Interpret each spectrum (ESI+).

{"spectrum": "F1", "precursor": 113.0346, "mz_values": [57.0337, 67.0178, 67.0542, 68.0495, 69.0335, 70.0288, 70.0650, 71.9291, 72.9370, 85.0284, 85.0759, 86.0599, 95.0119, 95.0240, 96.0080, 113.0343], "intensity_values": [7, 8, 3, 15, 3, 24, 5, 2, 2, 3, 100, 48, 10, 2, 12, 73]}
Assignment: Tentative composition C4H5N2O2+. This scan alone may not settle the call. Eluted at 2.6 min.

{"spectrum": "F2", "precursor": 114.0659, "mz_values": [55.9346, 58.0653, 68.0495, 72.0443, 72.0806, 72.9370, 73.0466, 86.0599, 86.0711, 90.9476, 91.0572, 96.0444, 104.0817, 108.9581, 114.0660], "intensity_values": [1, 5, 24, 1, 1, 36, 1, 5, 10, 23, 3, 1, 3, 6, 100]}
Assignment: The ion is C4H8N3O+. This scan alone may not settle the call. Eluted at 2.6 min.

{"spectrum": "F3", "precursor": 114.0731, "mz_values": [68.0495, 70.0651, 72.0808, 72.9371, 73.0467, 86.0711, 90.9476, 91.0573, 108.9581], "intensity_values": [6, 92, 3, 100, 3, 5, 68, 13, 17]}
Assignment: No formula scored well. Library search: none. Eluted at 2.7 min.

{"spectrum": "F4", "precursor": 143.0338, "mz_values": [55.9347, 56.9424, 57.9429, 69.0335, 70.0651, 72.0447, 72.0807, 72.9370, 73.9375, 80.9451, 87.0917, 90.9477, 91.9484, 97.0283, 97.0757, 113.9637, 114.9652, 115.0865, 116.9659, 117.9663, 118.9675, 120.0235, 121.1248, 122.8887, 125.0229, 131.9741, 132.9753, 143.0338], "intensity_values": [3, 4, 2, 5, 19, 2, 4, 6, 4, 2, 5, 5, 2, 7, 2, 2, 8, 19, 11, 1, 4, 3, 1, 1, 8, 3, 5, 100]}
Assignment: Losses from the precursor: H2O to 125.0229, CH2O2 to 97.0283, C2H2O3 to 69.0335. Fragments with one fitting formula: 125.0229 C6H5O3+, 97.0283 C5H5O2+, 69.0335 C4H5O+. No formula scored well. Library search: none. Eluted at 2.8 min.

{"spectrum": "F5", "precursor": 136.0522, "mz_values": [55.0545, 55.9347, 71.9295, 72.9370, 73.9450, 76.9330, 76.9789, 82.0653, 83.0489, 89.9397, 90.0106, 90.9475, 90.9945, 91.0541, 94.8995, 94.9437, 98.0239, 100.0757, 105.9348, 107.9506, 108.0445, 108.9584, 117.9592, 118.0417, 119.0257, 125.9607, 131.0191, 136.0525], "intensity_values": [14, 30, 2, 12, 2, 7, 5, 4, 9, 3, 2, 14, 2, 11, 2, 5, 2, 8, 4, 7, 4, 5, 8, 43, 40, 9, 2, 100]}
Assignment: Losses from the precursor: NH3 to 119.0257, H2O to 118.0417, HCl to 100.0757, C3H9N to 76.9789. Fragments with one fitting formula: 108.0445 C6H6NO+, 100.0757 C5H10NO+, 91.0541 C7H7+, 83.0489 C5H7O+, 55.0545 C4H7+. Commonly read as 91.0541 (benzyl or tropylium), though other structures fit. No formula scored well. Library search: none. Eluted at 2.8 min.

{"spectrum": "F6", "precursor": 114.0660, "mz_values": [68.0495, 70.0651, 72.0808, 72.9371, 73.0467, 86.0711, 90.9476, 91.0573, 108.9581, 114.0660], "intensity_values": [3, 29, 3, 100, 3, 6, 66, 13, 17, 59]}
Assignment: The ion is C4H8N3O+. This scan alone may not settle the call. Much of the strong signal is not assigned to this ion. Eluted at 2.8 min.

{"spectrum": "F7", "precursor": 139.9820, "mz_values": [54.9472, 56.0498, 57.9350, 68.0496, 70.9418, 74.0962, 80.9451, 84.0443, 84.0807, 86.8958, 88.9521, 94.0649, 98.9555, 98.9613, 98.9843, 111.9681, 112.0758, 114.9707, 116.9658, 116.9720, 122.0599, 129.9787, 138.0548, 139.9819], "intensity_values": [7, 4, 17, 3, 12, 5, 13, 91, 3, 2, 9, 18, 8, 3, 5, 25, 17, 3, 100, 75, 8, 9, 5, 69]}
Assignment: Likely inorganic or metal-containing ion. Confidence 0.80. Eluted at 2.8 min.

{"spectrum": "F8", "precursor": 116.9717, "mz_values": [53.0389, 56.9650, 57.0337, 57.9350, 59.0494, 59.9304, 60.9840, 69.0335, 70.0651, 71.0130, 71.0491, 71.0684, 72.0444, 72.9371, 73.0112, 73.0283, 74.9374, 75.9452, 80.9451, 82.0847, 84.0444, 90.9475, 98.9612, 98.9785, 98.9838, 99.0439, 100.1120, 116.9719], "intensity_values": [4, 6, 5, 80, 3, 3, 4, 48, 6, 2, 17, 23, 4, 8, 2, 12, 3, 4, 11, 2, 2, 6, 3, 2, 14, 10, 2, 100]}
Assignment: Likely inorganic or metal-containing ion. This scan alone may not settle the call. Confidence 0.78. Eluted at 2.8 min.

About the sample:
Organism: Homo sapiens
Method: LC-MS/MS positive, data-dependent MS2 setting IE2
Material: serum (reference material SRM 971)
Project: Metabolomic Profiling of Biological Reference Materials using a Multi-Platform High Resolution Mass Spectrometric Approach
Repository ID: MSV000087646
